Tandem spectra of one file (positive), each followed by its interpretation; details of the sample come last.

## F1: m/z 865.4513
pk 698.3903 1319 <C35H52N7O8+>, pk 599.3197 2140, pk 544.2812 3347, pk 391.2350 1301, pk 296.1613 1843 <C14H22N3O4+>, pk 278.1505 5356 <C14H20N3O3+>, pk 268.1662 1350 <C13H22N3O3+>, pk 181.0980 1213, pk 86.0972 2656 <C5H12N+>, pk 70.0660 9999 <C4H8N+>
Interpretation: Ion formula probably C40H65N8O11S+. Retention 561 s.

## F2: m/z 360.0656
pk 342.0551 5571 <C16H12N3O4S+ (H2O lost)>, pk 314.0603 1376 <C15H12N3O3S+ (CH2O2 lost)>, pk 296.0493 1312 <C15H10N3O2S+ (CH2O2 + H2O lost)>, pk 267.0230 3886, pk 263.1396 1769, pk 241.0437 7729 <C13H9N2OS+>, pk 239.0280 9999 <C13H7N2OS+>, pk 208.0636 1543 <C13H8N2O+•>, pk 160.0220 2746 <C9H6NS+>, pk 70.0660 4021 <C4H8N+>
Interpretation: Likely Indolokine A8, O=C(O)CNC(=O)C1=NC(C(=O)O)=C(c2c[nH]c3ccccc23)SC1 (C16H13N3O5S, [M+H]+). Retention 564 s.
Ranked candidates for C16H13N3O5S [M+H]+: Indolokine A8, O=C(O)CNC(=O)C1=NC(C(=O)O)=C(c2c[nH]c3ccccc23)SC1: 0.72; not listed: 0.28

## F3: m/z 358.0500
pk 358.0505 659 <precursor>, pk 312.0442 851 <C15H10N3O3S+ (CH2O2 lost)>, pk 301.0284 5331 <C14H9N2O4S+ (C2H3NO lost)>, pk 255.0229 9999 <C13H7N2O2S+>, pk 223.1451 360, pk 211.0507 356, pk 156.1388 3662, pk 116.0714 403, pk 86.0972 385, pk 70.0660 1036
Interpretation: Likely formula C16H11N3O5S ([M+H]+, ion C16H12N3O5S+). Retention 564 s.
Ranked candidates for C16H11N3O5S [M+H]+: O=C(O)CNC(=O)c1csc(-c2cc(C(=O)O)c3ccccc3n2)n1 (in silico): 0.11; O=C(O)CNC(=O)C1C(=O)Sc2cc(-c3cncnc3)ccc2C1=O: 0.05; not listed: 0.84

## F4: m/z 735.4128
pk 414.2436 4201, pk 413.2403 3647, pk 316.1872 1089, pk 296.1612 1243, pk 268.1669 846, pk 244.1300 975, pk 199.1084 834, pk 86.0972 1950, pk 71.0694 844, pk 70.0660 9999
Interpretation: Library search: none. No formula scored well. By mass alone: 86.0972 C5H12N+. Often a marker: 86.0972 (leucine or isoleucine immonium); isomers are possible. Retention 568 s.

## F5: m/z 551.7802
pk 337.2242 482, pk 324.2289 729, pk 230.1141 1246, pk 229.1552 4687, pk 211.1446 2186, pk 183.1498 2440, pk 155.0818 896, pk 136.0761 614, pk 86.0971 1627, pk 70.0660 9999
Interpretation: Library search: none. No formula scored well. By mass alone: 155.0818 C7H11N2O2+, 136.0761 C8H10NO+, 86.0971 C5H12N+. Often a marker: 86.0971 (leucine or isoleucine immonium); isomers are possible. Retention 579 s.

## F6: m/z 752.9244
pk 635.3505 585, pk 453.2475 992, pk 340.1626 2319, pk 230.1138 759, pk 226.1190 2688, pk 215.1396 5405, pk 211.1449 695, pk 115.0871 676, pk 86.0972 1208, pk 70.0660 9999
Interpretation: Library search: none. No formula scored well. By mass alone: 115.0871 C5H11N2O+, 86.0972 C5H12N+. Retention 584 s.

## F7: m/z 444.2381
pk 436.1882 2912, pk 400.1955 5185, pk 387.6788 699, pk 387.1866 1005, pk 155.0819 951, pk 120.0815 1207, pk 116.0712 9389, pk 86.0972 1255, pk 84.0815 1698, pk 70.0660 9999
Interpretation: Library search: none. No formula scored well. By mass alone: 155.0819 C7H11N2O2+, 120.0815 C8H10N+, 116.0712 C5H10NO2+, 86.0972 C5H12N+, 84.0815 C5H10N+. Often a marker: 84.0815 (lysine or pipecolate immonium); isomers are possible. Retention 584 s.

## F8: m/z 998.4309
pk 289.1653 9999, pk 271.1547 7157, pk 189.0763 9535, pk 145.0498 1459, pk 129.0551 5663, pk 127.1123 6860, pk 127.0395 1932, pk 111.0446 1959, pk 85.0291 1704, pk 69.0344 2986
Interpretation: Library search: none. No formula scored well. By mass alone: 129.0551 C6H9O3+, 127.1123 C8H15O+, 127.0395 C6H7O3+, 111.0446 C6H7O2+, 85.0291 C4H5O2+. Retention 588 s.

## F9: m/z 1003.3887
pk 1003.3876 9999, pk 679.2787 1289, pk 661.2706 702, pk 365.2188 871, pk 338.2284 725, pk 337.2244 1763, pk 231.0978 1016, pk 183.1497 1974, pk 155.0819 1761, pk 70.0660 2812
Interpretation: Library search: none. No formula scored well. By mass alone: 155.0819 C7H11N2O2+. Retention 588 s.

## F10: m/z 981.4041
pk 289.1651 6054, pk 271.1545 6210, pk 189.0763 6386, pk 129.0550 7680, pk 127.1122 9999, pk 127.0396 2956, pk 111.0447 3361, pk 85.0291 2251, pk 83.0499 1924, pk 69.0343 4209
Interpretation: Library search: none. No formula scored well. By mass alone: 129.0550 C6H9O3+, 127.1122 C8H15O+, 127.0396 C6H7O3+, 111.0447 C6H7O2+, 85.0291 C4H5O2+, 83.0499 C5H7O+. Retention 589 s.

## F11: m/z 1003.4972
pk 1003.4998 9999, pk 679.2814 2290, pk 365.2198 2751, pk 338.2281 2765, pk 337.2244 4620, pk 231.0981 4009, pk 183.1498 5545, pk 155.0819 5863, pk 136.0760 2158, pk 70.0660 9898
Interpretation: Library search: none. No formula scored well. By mass alone: 155.0819 C7H11N2O2+, 136.0760 C8H10NO+. Often a marker: 136.0760 (tyrosine immonium); isomers are possible. Retention 591 s.

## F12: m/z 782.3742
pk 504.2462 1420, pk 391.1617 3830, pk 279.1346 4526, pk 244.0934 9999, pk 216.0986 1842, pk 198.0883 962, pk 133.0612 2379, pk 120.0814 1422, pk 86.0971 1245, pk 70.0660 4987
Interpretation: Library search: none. No formula scored well. By mass alone: 120.0814 C8H10N+, 86.0971 C5H12N+. Retention 592 s.

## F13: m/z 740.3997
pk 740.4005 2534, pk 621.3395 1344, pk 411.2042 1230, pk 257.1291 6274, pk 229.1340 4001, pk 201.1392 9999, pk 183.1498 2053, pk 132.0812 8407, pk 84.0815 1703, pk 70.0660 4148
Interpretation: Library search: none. No formula scored well. By mass alone: 132.0812 C9H10N+, 84.0815 C5H10N+. Often a marker: 84.0815 (lysine or pipecolate immonium); isomers are possible. Retention 594 s.

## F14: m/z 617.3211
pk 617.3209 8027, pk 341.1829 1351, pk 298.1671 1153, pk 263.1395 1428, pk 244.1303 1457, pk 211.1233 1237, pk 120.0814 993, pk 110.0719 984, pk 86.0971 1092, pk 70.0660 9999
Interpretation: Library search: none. No formula scored well. By mass alone: 120.0814 C8H10N+, 110.0719 C5H8N3+, 86.0971 C5H12N+. Retention 594 s.

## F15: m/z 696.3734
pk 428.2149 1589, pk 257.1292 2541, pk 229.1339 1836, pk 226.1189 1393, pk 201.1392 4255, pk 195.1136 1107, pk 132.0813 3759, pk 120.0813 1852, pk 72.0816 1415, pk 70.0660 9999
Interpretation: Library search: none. No formula scored well. By mass alone: 132.0813 C9H10N+, 120.0813 C8H10N+. Often a marker: 120.0813 (phenylalanine immonium); isomers are possible. Retention 597 s.

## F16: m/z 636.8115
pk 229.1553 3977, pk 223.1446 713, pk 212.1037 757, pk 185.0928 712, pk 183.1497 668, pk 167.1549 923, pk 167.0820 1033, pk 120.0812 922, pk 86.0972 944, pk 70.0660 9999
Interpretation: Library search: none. No formula scored well. By mass alone: 167.1549 C10H19N2+, 167.0820 C8H11N2O2+, 120.0812 C8H10N+, 86.0972 C5H12N+. Retention 611 s.

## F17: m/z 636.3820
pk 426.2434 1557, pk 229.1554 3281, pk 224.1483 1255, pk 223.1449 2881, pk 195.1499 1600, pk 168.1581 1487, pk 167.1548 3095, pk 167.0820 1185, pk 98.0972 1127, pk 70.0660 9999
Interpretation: Ion formula probably C31H51N6O8+. What was isolated is the M+1 isotope of that ion. Retention 615 s.

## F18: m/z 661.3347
pk 661.3337 9999 <precursor>, pk 578.2601 3681 <C28H37N5NaO7+ (C5H9N lost)>, pk 548.2491 2414 <C27H35N5NaO6+>, pk 465.1764 4072 <C22H26N4NaO6+>, pk 341.1828 1593 <C15H25N4O5+>, pk 244.1297 1142 <C10H18N3O4+>, pk 120.0814 1112 <C8H10N+>, pk 86.0971 1455 <C5H12N+>, pk 72.0816 1241 <C4H10N+>, pk 70.0660 7289 <C4H8N+>
Interpretation: Likely formula C33H46N6O7 ([M+Na]+, ion C33H46N6NaO7+). This ion alone may not settle the call. Retention 617 s.

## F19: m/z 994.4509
pk 619.2746 4057, pk 506.1895 2729, pk 376.1875 8305, pk 359.1196 2439, pk 261.1242 8066 <C14H17N2O3+>, pk 233.1292 9999 <C13H17N2O2+>, pk 136.0760 2387 <C8H10NO+>, pk 120.0814 2269 <C8H10N+>, pk 116.0712 2386 <C5H10NO2+>, pk 70.0660 7529 <C4H8N+>
Interpretation: Ion formula probably C45H65N9NaO15+. This ion alone may not settle the call. Retention 617 s.

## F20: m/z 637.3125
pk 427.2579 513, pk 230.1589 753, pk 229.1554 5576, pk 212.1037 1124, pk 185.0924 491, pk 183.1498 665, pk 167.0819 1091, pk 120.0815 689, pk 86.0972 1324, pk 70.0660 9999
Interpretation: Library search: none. No formula scored well. By mass alone: 167.0819 C8H11N2O2+, 120.0815 C8H10N+, 86.0972 C5H12N+. Retention 618 s.

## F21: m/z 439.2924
pk 388.7205 2182, pk 382.1750 1084, pk 360.1924 979, pk 199.1083 756 <C9H15N2O3+>, pk 197.1291 987 <C10H17N2O2+>, pk 171.1134 1185 <C8H15N2O2+>, pk 169.1341 1554 <C9H17N2O+>, pk 74.0609 1863 <C3H8NO+>, pk 72.0817 1250 <C4H10N+>, pk 70.0660 9999 <C4H8N+>
Interpretation: Likely formula C22H38N4O5 ([M+H]+, ion C22H39N4O5+). A better scan would help confirm this. Retention 619 s.
Ranked candidates for C22H38N4O5 [M+H]+: CC(C)CC(N)C(=O)N1CCCC1C(=O)N1CCCC1C(=O)NC(CC(C)C)C(=O)O: 0.04; CCC(C)C(NC(=O)C1CCCN1C(=O)C1CCCN1C(=O)C(N)CC(C)C)C(=O)O (in silico): 0.04; CCC(C)C(N)C(=O)N1CCCC1C(=O)N1CCCC1C(=O)NC(C(=O)O)C(C)CC (in silico): 0.03; not listed: 0.89

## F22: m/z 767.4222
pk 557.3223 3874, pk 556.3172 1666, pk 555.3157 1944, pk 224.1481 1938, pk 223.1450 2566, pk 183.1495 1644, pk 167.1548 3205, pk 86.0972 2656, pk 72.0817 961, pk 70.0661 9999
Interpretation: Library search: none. No formula scored well. By mass alone: 167.1548 C10H19N2+, 86.0972 C5H12N+. Often a marker: 86.0972 (leucine or isoleucine immonium); isomers are possible. Retention 623 s.

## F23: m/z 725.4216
pk 395.2657 1506, pk 296.1977 3613 <C15H26N3O3+>, pk 244.1295 2374 <C10H18N3O4+>, pk 230.1140 2403 <C9H16N3O4+>, pk 197.1292 5537 <C10H17N2O2+>, pk 169.1338 3542 <C9H17N2O+>, pk 120.0814 1495 <C8H10N+>, pk 101.0715 1474 <C4H9N2O+>, pk 72.0816 2367 <C4H10N+>, pk 70.0660 9999 <C4H8N+>
Interpretation: Likely formula C33H56N8O10 ([M+H]+, ion C33H57N8O10+). Retention 624 s.

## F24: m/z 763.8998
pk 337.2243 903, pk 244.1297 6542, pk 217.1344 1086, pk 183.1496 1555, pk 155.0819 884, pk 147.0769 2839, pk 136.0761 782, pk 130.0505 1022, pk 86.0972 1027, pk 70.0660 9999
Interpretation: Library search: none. No formula scored well. By mass alone: 155.0819 C7H11N2O2+, 147.0769 C5H11N2O3+, 136.0761 C8H10NO+, 130.0505 C5H8NO3+, 86.0972 C5H12N+. Retention 624 s.

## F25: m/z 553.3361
pk 553.3367 3889 <precursor>, pk 326.2083 7655 <C16H28N3O4+>, pk 244.1298 7250 <C10H18N3O4+>, pk 229.1553 5034 <C11H21N2O3+>, pk 211.1447 1777 <C11H19N2O2+>, pk 183.1498 1429 <C10H19N2O+>, pk 116.0712 4096 <C5H10NO2+>, pk 86.0972 2263 <C5H12N+>, pk 72.0816 1672 <C4H10N+>, pk 70.0660 9999 <C4H8N+>
Interpretation: [M+H]+ of C26H44N6O7; a weak lead is CCC(C)C(NC(=O)C(N)CC(N)=O)C(=O)N1CCCC1C(=O)N1CCCC1C(=O)NC(CC(C)C)C(=O)O or something close to it. Likely class: Polypeptides. Retention 625 s.
Ranked candidates for C26H44N6O7 [M+H]+: CCC(C)C(NC(=O)C(N)CC(N)=O)C(=O)N1CCCC1C(=O)N1CCCC1C(=O)NC(CC(C)C)C(=O)O: 0.13; not listed: 0.87

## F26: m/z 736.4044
pk 736.4015 1433 <precursor>, pk 257.1292 4982 <C15H17N2O2+>, pk 229.1339 2114 <C14H17N2O+>, pk 227.1034 1664 <C10H15N2O4+>, pk 213.1240 2646 <C10H17N2O3+>, pk 201.1393 6576 <C13H17N2+>, pk 183.1499 1809 <C10H19N2O+>, pk 132.0813 3745 <C9H10N+>, pk 84.0815 1496 <C5H10N+>, pk 70.0661 9999 <C4H8N+>
Interpretation: Ion formula probably C38H54N7O8+. Retention 627 s.

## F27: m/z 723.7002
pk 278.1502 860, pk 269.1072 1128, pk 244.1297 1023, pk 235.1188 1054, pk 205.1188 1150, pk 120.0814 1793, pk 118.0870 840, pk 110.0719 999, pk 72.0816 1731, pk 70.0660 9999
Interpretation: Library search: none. No formula scored well. By mass alone: 120.0814 C8H10N+, 118.0870 C5H12NO2+, 110.0719 C5H8N3+. Often a marker: 120.0814 (phenylalanine immonium); isomers are possible. Retention 633 s.

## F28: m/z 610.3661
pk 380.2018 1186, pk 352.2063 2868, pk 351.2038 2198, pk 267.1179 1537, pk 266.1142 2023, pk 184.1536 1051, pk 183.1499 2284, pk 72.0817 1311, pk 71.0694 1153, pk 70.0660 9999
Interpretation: Ion formula probably C29H49N6O8+. What was isolated is the M+1 isotope of that ion. Retention 638 s.

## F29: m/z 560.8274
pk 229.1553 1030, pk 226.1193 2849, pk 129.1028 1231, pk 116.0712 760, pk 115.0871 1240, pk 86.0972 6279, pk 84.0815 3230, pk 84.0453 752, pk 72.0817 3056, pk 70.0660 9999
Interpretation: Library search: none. No formula scored well. By mass alone: 129.1028 C6H13N2O+, 116.0712 C5H10NO2+, 115.0871 C5H11N2O+, 86.0972 C5H12N+, 84.0815 C5H10N+. Often a marker: 86.0972 (leucine or isoleucine immonium), 84.0815 (lysine or pipecolate immonium); isomers are possible. Retention 638 s.

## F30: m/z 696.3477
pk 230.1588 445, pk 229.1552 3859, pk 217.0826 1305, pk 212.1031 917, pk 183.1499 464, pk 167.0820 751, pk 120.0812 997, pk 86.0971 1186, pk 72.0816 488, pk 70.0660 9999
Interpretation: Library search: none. No formula scored well. By mass alone: 167.0820 C8H11N2O2+, 120.0812 C8H10N+, 86.0971 C5H12N+. Retention 639 s.

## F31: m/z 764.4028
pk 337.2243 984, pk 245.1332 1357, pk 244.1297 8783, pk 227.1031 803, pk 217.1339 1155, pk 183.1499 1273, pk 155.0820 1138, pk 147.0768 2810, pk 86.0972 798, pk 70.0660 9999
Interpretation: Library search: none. No formula scored well. By mass alone: 155.0820 C7H11N2O2+, 147.0768 C5H11N2O3+, 86.0972 C5H12N+. Retention 640 s.

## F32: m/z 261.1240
pk 261.1238 9999 <precursor>, pk 233.1654 2800, pk 216.1387 1736, pk 188.1439 4626, pk 155.0817 1479 <C7H11N2O2+>, pk 136.0761 8256 <C8H10NO+>, pk 120.0814 8813 <C8H10N+>, pk 107.0497 2185 <C7H7O+>, pk 86.0971 4074 <C5H12N+>, pk 70.0660 7245 <C4H8N+>
Interpretation: [M+H]+ of C14H16N2O3; a weak lead is cyclo(tyrosyl-prolyl), O=C1NC(Cc2ccc(O)cc2)C(=O)N2CCCC12 or something close to it. Likely class: Carboxylic acids and derivatives. Retention 640 s.
Ranked candidates for C14H16N2O3 [M+H]+: cyclo(tyrosyl-prolyl), O=C1NC(Cc2ccc(O)cc2)C(=O)N2CCCC12: 0.64; O=C1NC2CCCN(C2=O)C1Cc1ccc(O)cc1: 0.06; not listed: 0.30

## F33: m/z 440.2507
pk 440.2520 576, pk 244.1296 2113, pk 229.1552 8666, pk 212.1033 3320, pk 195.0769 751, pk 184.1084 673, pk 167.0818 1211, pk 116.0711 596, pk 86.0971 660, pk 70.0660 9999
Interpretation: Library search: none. No formula scored well. By mass alone: 167.0818 C8H11N2O2+, 116.0711 C5H10NO2+, 86.0971 C5H12N+. Retention 641 s.

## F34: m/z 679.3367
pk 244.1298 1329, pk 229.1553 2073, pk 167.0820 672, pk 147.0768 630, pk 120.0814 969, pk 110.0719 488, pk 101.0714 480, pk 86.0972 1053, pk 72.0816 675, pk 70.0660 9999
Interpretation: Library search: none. No formula scored well. By mass alone: 167.0820 C8H11N2O2+, 147.0768 C5H11N2O3+, 120.0814 C8H10N+, 86.0972 C5H12N+. Retention 646 s.

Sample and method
Species: Pseudomonas fluorescens
Mass spectrometer: Q Exactive
Preparation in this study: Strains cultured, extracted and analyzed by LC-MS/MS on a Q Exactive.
Sample: strain: Pf3
Project: Tiny Earth JGI strains Batch 1
Keywords: Tiny Earth, JGI, Antibiotic Discovery
